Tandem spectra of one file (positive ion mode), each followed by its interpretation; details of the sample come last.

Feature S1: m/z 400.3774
strong (>30%): 400.378 [C24H50NO3+ precursor] 311.296 [C20H39O2+]
medium (5-30%): 312.300 311.262 113.062 347.099 247.203 97.024 381.242 163.001 90.978 312.004
weak (<5%): 303.142 398.209 289.046 313.822
Assignment: Ion formula probably C24H50NO3+. A better scan would help confirm this. Retention time: 10.0 min.

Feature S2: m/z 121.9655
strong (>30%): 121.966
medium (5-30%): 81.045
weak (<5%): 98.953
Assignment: Reads as inorganic or metal-containing ion. A better scan would help confirm this. Retention time: 10.0 min.

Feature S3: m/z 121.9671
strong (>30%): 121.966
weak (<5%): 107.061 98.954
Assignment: Reads as inorganic or metal-containing ion. A better scan would help confirm this. Retention time: 10.1 min.

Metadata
Organism: Homo sapiens
MS platform: maXis impact HD
This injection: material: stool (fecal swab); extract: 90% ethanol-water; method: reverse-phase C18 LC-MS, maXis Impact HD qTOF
Dataset: American Gut Phase 1 - Metabolomics
Tags: human, stool, fecal, metabolome
MassIVE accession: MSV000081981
